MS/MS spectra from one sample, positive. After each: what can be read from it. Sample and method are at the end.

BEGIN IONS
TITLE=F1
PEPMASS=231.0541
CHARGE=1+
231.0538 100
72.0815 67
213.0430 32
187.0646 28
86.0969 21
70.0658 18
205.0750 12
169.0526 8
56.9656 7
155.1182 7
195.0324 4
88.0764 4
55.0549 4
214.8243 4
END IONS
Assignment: Likely metal adduct ion. A better scan would help confirm this. Confidence 0.93. Observed at 162 s.

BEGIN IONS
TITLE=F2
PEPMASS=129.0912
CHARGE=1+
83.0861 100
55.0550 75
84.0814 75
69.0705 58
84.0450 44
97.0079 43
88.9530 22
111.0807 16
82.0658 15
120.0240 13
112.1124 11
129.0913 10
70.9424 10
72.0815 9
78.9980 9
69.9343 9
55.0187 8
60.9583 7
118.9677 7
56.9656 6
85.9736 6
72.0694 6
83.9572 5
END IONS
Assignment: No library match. No formula scored well. Neutral losses: H2O to 111.0807, CH2O2 to 83.0861, C2H4O2 to 69.0705. By mass alone: 111.0807 C7H11O+, 84.0814 C5H10N+, 84.0450 C4H6NO+, 83.0861 C6H11+, 82.0658 C5H8N+, 72.0815 C4H10N+, 69.0705 C5H9+. Commonly read as 84.0814 (lysine or pipecolate immonium), 84.0450 (glutamate or glutamine fragment), though other structures fit. Observed at 162 s.

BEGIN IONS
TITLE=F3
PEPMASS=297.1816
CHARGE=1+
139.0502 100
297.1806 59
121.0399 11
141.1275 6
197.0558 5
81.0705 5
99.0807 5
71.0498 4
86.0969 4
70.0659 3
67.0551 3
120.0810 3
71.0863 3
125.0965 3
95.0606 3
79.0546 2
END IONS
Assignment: Best ion formula, uncertain: C15H25N2O4+. May be an in-source fragment. Confidence 0.52. Observed at 164 s.
Peak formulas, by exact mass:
71.0498 C4H7O+
81.0705 C6H9+
99.0807 C6H11O+ (loss of C9H14N2O3)
121.0399 C6H5N2O+ (loss of C9H20O3)
139.0502 C6H7N2O2+ (loss of C9H18O2)
141.1275 C9H17O+ (loss of C6H8N2O3)
197.0558 C8H9N2O4+ (loss of C7H16)
297.1806 precursor

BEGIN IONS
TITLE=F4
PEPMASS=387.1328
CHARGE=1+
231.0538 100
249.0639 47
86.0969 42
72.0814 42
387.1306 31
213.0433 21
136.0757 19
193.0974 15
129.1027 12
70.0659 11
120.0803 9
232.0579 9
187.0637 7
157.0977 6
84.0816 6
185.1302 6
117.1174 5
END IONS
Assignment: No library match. No formula scored well. By mass alone: 157.0977 C7H13N2O2+, 136.0757 C8H10NO+, 129.1027 C6H13N2O+, 86.0969 C5H12N+, 72.0814 C4H10N+. Commonly read as 136.0757 (tyrosine immonium), 86.0969 (leucine or isoleucine immonium), though other structures fit. Observed at 162 s.

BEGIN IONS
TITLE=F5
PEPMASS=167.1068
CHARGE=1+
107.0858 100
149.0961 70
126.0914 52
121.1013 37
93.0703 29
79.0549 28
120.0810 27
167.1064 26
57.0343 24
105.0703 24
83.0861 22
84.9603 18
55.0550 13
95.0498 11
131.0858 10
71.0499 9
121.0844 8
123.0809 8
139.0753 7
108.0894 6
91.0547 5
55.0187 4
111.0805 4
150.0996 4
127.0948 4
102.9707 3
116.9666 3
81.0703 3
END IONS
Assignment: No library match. No formula scored well. Neutral losses: H2O to 149.0961, CH2O2 to 121.1013, C2H4O2 to 107.0858. By mass alone: 149.0961 C10H13O+, 126.0914 C7H12NO+, 123.0809 C8H11O+, 121.1013 C9H13+, 120.0810 C8H10N+, 107.0858 C8H11+, 105.0703 C8H9+, 95.0498 C6H7O+, 93.0703 C7H9+, 83.0861 C6H11+, 79.0549 C6H7+. Commonly read as 120.0810 (phenylalanine immonium), though other structures fit. Observed at 152 s.

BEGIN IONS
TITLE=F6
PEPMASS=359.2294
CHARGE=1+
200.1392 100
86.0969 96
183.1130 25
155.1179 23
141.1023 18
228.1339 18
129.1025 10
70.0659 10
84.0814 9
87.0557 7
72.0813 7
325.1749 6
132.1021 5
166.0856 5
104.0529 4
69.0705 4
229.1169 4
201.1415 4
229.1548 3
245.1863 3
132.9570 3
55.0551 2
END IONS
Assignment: Tentatively Asn-Leu-Ile, CCC(C)C(NC(=O)C(CC(C)C)NC(=O)C(N)CC(N)=O)C(=O)O or a related isomer (C16H30N4O5, [M+H]+). Class: Polypeptides. Confidence 0.52. Observed at 155 s.
Peak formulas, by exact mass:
69.0705 C5H9+
70.0659 C4H8N+
72.0813 C4H10N+
84.0814 C5H10N+
86.0969 C5H12N+
87.0557 C3H7N2O+
129.1025 C6H13N2O+
132.1021 C6H14NO2+
141.1023 C7H13N2O+
155.1179 C8H15N2O+
183.1130 C9H15N2O2+ (loss of C7H16N2O3)
200.1392 C9H18N3O2+ (loss of C7H13NO3)
228.1339 C10H18N3O3+ (loss of C6H13NO2)

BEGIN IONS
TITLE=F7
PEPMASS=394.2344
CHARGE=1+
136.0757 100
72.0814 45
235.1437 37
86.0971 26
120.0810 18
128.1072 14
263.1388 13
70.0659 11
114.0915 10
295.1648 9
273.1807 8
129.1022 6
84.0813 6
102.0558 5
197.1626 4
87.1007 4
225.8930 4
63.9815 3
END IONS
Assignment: Ion C20H32N3O5+, likely [M+H]+ of C20H31N3O5; structure open. Confidence 0.96. Observed at 163 s.
Peak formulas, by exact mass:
70.0659 C4H8N+
72.0814 C4H10N+
84.0813 C5H10N+
86.0971 C5H12N+
102.0558 C4H8NO2+
114.0915 C6H12NO+
120.0810 C8H10N+
128.1072 C7H14NO+
129.1022 C6H13N2O+
136.0757 C8H10NO+
235.1437 C13H19N2O2+ (loss of C7H13NO3)
263.1388 C14H19N2O3+ (loss of C6H13NO2)
273.1807 C13H25N2O4+ (loss of C7H7NO)
295.1648 C15H23N2O4+ (loss of C5H9NO)
Chance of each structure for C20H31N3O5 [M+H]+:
0.07 Tyr-Val-Leu, CC(C)CC(NC(=O)C(NC(=O)C(N)Cc1ccc(O)cc1)C(C)C)C(=O)O
0.03 Val-Tyr-Ile, CCC(C)C(NC(=O)C(Cc1ccc(O)cc1)NC(=O)C(N)C(C)C)C(=O)O
0.90 other

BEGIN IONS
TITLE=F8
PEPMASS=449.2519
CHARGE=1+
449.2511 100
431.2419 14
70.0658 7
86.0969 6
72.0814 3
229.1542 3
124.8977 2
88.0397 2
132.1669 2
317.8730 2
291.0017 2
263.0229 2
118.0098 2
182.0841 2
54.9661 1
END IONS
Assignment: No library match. Formula candidates: C24H34N4NaO3+ (score 0.10, explains 55%). Neutral losses: H2O to 431.2419. By mass alone: 88.0397 C3H6NO2+, 86.0969 C5H12N+, 72.0814 C4H10N+, 70.0658 C4H8N+. Commonly read as 86.0969 (leucine or isoleucine immonium), 70.0658 (proline immonium), though other structures fit. Observed at 163 s.

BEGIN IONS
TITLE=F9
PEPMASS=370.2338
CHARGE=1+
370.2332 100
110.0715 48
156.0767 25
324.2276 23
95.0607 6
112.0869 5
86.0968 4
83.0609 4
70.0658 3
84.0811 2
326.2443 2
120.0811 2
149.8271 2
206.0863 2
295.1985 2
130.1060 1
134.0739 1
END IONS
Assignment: Best ion formula, uncertain: C18H32N3O5+. Class: Carboxylic acids and derivatives. Confidence 0.84. Observed at 152 s.
Peak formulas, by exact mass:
70.0658 C4H8N+
83.0609 C4H7N2+
84.0811 C5H10N+
86.0968 C5H12N+
95.0607 C5H7N2+
110.0715 C5H8N3+
112.0869 C5H10N3+
156.0767 C6H10N3O2+
370.2332 precursor

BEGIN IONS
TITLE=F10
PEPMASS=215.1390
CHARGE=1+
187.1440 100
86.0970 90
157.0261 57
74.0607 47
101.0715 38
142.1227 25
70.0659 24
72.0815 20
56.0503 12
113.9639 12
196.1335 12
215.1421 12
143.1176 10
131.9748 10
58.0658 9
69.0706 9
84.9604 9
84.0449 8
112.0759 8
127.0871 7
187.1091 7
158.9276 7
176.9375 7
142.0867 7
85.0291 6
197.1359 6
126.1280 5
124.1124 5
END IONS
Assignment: Ion C10H19N2O3+, likely [M+H]+ of C10H18N2O3; structure open. Confidence 0.74. Observed at 153 s.
Peak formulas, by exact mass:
56.0503 C3H6N+ (loss of C7H13NO3)
58.0658 C3H8N+ (loss of C7H11NO3)
69.0706 C5H9+ (loss of C5H10N2O3)
70.0659 C4H8N+ (loss of C6H11NO3)
72.0815 C4H10N+ (loss of C6H9NO3)
74.0607 C3H8NO+ (loss of C7H11NO2)
84.0449 C4H6NO+ (loss of C6H13NO2)
85.0291 C4H5O2+ (loss of C6H14N2O)
86.0970 C5H12N+ (loss of C5H7NO3)
101.0715 C4H9N2O+ (loss of C6H10O2)
112.0759 C6H10NO+ (loss of C4H9NO2)
124.1124 C8H14N+ (loss of C2H5NO3)
126.1280 C8H16N+ (loss of C2H3NO3)
127.0871 C6H11N2O+ (loss of C4H8O2)
142.0867 C7H12NO2+ (loss of C3H7NO)
142.1227 C8H16NO+ (loss of C2H3NO2)
143.1176 C7H15N2O+ (loss of C3H4O2)
187.1440 C9H19N2O2+ (loss of CO)
Chance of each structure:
0.13 Thr-Ile, CCC(C)C(NC(=O)C(N)C(C)O)C(=O)O as [M+H-H2O]+
0.09 CC(C)CC1NC(=O)C(C(C)O)NC1=O as [M+H]+
0.07 3-butan-2-yl-6-(1-hydroxyethyl)piperazine-2,5-dione, CCC(C)C1NC(=O)C(C(C)O)NC1=O as [M+H]+ (in silico)
0.71 other

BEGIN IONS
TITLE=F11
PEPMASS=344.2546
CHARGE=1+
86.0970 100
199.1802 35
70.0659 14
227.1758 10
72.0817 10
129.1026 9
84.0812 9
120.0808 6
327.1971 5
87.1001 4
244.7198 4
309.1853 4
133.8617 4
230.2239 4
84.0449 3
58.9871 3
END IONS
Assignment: Tentatively Leu-Ile-Val, CCC(C)C(NC(=O)C(N)CC(C)C)C(=O)NC(C(=O)O)C(C)C or a related isomer (C17H33N3O4, [M+H]+). Confidence 0.52. Observed at 161 s.
Peak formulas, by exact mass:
70.0659 C4H8N+
72.0817 C4H10N+
84.0812 C5H10N+
86.0970 C5H12N+
120.0808 C8H10N+
129.1026 C6H13N2O+
199.1802 C11H23N2O+ (loss of C6H11NO3)
227.1758 C12H23N2O2+ (loss of C5H11NO2)
Chance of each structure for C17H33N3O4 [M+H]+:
0.18 Ile-Ile-Val, CCC(C)C(N)C(=O)NC(C(=O)NC(C(=O)O)C(C)C)C(C)CC
0.07 Leu-Ile-Val, CCC(C)C(NC(=O)C(N)CC(C)C)C(=O)NC(C(=O)O)C(C)C
0.07 Ile-Leu-Val, CCC(C)C(N)C(=O)NC(CC(C)C)C(=O)NC(C(=O)O)C(C)C
0.05 Leu-Leu-Val, CC(C)CC(N)C(=O)NC(CC(C)C)C(=O)NC(C(=O)O)C(C)C
0.63 other

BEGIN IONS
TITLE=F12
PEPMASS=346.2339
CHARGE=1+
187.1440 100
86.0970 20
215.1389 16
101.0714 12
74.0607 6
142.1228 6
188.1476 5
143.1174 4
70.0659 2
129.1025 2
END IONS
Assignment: Tentatively Thr-Leu-Ile, CCC(C)C(NC(=O)C(CC(C)C)NC(=O)C(N)C(C)O)C(=O)O or a related isomer (C16H31N3O5, [M+H]+). Class: Polypeptides. Confidence 0.52. Observed at 154 s.
Peak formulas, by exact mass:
74.0607 C3H8NO+
86.0970 C5H12N+
101.0714 C4H9N2O+
142.1228 C8H16NO+
143.1174 C7H15N2O+
187.1440 C9H19N2O2+ (loss of C7H13NO3)
215.1389 C10H19N2O3+ (loss of C6H13NO2)
Chance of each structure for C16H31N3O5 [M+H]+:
0.13 Thr-Ile-Ile, CCC(C)C(NC(=O)C(NC(=O)C(N)C(C)O)C(C)CC)C(=O)O
0.07 Thr-Ile-Leu, CCC(C)C(NC(=O)C(N)C(C)O)C(=O)NC(CC(C)C)C(=O)O
0.05 Thr-Leu-Ile, CCC(C)C(NC(=O)C(CC(C)C)NC(=O)C(N)C(C)O)C(=O)O
0.75 other

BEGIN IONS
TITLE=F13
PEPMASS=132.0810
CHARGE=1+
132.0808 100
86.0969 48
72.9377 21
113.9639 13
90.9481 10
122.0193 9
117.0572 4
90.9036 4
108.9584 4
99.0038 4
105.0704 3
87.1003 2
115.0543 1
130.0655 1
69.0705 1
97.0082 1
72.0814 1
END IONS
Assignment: Best ion formula, uncertain: C9H10N+. Observed at 156 s.

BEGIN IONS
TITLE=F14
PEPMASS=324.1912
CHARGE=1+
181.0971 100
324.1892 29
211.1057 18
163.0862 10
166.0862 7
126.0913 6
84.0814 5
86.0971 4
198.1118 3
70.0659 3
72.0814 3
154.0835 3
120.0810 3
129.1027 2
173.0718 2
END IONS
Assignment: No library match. Formula candidates: C16H26N3O4+ (score 0.28, explains 58%). By mass alone: 126.0913 C7H12NO+. Observed at 159 s.

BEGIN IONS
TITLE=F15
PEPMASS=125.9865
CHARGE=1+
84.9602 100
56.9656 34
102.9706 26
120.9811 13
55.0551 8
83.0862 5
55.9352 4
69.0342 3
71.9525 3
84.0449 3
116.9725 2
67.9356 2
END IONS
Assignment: Likely calcium adduct ion: CaC3H4NO2+. Confidence 0.65. Observed at 160 s.

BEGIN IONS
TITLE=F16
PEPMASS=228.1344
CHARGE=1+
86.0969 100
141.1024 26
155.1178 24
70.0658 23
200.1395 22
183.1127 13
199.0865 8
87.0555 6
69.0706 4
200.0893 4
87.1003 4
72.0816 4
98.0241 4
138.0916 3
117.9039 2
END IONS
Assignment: Best ion formula, uncertain: C10H18N3O3+. Another ion of the same compound would help confirm this. Confidence 0.68. Observed at 157 s.
Peak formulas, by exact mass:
69.0706 C5H9+ (loss of C5H9N3O3)
70.0658 C4H8N+ (loss of C6H10N2O3)
86.0969 C5H12N+ (loss of C5H6N2O3)
87.0555 C3H7N2O+ (loss of C7H11NO2)
141.1024 C7H13N2O+ (loss of C3H5NO2)
155.1178 C8H15N2O+ (loss of C2H3NO2)
183.1127 C9H15N2O2+ (loss of CH3NO)
200.1395 C9H18N3O2+ (loss of CO)

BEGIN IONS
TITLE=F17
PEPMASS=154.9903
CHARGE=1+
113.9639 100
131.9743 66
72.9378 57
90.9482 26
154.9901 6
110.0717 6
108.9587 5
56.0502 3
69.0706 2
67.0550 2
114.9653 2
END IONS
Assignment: Likely inorganic or metal-containing ion. Confidence 0.80. Observed at 155 s.

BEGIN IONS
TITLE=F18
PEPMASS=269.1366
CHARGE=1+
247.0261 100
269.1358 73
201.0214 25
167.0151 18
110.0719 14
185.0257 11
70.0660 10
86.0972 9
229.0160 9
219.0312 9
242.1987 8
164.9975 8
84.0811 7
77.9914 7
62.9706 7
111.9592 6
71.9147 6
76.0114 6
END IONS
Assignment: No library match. No formula scored well. By mass alone: 110.0719 C5H8N3+, 84.0811 C5H10N+. Observed at 160 s.

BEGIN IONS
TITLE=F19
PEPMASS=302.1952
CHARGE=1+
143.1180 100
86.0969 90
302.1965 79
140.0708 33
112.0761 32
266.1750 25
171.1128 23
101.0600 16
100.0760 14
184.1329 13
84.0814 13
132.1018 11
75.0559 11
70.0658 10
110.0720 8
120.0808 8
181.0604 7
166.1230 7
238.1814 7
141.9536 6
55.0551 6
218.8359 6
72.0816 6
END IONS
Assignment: Ion C15H28NO5+, likely [M+H]+ of C15H27NO5; structure open. A better scan would help confirm this. Confidence 0.70. Observed at 157 s.
Peak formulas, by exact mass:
55.0551 C4H7+
70.0658 C4H8N+
72.0816 C4H10N+
84.0814 C5H10N+
86.0969 C5H12N+
100.0760 C5H10NO+
101.0600 C5H9O2+
112.0761 C6H10NO+ (loss of C9H18O4)
120.0808 C8H10N+ (loss of C7H18O5)
132.1018 C6H14NO2+ (loss of C9H14O3)
140.0708 C7H10NO2+ (loss of C8H18O3)
166.1230 C10H16NO+ (loss of C5H12O4)
184.1329 C10H18NO2+ (loss of C5H10O3)
238.1814 C14H24NO2+ (loss of CH2O2 + H2O)
266.1750 C15H24NO3+ (loss of 2 H2O)
302.1965 precursor

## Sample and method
Organism or sample type: Rattus norvegicus
Mass spectrometer: Q Exactive
Study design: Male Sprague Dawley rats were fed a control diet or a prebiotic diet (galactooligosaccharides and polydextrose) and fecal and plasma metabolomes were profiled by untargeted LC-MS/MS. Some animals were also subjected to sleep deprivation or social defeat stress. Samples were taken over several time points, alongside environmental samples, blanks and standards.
Material: feces
Method: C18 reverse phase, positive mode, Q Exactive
Sleep: sleep deprivation
Treatment: prebiotic diet (GOS and polydextrose)
Strain: Sprague Dawley
Time: time point 4
Latitude and longitude as deposited: 42.06 N, 87.67 W
Extract: methanol-water methanol-water (1:1)
Data set: ONR Primary - Stool and Plasma
